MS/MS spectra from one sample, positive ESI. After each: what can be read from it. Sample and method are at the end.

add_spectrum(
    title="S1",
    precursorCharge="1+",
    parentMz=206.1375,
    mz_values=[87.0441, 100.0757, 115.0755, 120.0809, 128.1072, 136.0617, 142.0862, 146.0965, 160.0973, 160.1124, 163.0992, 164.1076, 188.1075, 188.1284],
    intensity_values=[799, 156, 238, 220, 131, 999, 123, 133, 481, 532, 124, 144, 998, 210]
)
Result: Tentative composition C9H20NO4+. RT 31 s.

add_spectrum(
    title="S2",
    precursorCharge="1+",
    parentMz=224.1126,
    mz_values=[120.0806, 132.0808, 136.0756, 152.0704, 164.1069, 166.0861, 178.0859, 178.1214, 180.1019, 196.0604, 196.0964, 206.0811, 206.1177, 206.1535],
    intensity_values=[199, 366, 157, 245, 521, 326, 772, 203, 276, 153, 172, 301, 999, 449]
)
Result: The ion is C8H18NO6+. A better scan would help confirm this. RT 34 s.

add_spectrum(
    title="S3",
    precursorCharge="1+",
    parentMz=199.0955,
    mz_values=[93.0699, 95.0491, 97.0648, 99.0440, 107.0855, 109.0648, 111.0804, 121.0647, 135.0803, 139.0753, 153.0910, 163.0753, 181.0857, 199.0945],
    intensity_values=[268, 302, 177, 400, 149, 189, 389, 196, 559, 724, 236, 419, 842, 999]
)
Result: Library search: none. Formula: undetermined. Mass differences fit H2O to 181.0857, 2 H2O to 163.0753, CH2O2 to 153.0910, C2H4O2 to 139.0753. By mass alone: 121.0647 C8H9O+, 111.0804 C7H11O+, 109.0648 C7H9O+, 107.0855 C8H11+, 99.0440 C5H7O2+, 97.0648 C6H9O+, 95.0491 C6H7O+, 93.0699 C7H9+. RT 39 s.

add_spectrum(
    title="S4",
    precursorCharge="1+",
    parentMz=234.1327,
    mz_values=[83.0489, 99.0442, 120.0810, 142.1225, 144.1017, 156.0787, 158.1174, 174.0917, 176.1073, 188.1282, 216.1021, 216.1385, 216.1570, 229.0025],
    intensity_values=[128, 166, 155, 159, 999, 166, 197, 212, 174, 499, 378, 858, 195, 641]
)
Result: Tentative composition C10H20NO5+. A better scan would help confirm this. Confidence 0.89. RT 42 s.
Peak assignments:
- 83.0489: C5H7O+
- 99.0442: C5H7O2+
- 120.0810: C8H10N+
- 142.1225: C8H16NO+ (C2H4O4 lost)
- 144.1017: C7H14NO2+ (C3H6O3 lost)
- 158.1174: C8H16NO2+ (C2H4O3 lost)
- 188.1282: C9H18NO3+ (CH2O2 lost)

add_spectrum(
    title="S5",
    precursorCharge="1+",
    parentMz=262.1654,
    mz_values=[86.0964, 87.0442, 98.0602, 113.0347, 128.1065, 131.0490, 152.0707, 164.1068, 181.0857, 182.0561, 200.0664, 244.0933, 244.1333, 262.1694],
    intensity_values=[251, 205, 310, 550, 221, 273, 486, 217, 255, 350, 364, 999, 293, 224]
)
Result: Tentative composition C12H24NO5+. A better scan would help confirm this. RT 43 s.

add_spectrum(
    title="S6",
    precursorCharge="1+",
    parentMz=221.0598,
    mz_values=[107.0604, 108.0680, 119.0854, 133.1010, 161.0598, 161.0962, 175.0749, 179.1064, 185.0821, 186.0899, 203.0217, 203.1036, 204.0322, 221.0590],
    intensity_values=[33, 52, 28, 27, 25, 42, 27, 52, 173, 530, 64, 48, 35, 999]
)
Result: Ion C10H10ClN4+, likely [M+H]+ of C10H9ClN4; structure open. A better scan would help confirm this. Confidence 0.74. RT 45 s.
Peak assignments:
- 107.0604: C6H7N2+
- 185.0821: C10H9N4+ (HCl lost)
- 186.0899: C10H10N4+•
- 204.0322: C10H7ClN3+ (NH3 lost)
- 221.0590: precursor

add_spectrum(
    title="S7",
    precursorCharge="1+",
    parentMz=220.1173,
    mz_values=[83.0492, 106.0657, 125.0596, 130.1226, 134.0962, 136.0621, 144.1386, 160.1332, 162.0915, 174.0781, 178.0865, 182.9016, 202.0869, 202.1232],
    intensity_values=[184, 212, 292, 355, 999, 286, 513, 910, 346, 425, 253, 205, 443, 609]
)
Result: Tentative composition C9H18NO5+. A better scan would help confirm this. RT 46 s.

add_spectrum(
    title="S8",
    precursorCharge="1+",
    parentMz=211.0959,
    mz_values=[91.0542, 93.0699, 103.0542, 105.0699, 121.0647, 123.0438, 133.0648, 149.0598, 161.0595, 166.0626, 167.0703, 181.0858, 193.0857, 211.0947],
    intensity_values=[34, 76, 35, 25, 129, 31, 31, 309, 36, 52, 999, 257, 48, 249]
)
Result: Tentative composition C11H15O4+. A better scan would help confirm this. Confidence 0.77. RT 46 s.
Peak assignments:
- 93.0699: C7H9+
- 121.0647: C8H9O+ (C3H6O3 lost)
- 149.0598: C9H9O2+ (C2H6O2 lost)
- 167.0703: C9H11O3+ (C2H4O lost)
- 181.0858: C10H13O3+ (CH2O lost)
- 193.0857: C11H13O3+ (H2O lost)
- 211.0947: precursor

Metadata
Organism listed for the study: Homo sapiens
Acquired on: Q Exactive
Material: surface swab
Extract: ethanol
Setting: house
Data set: Homechem LCMS data
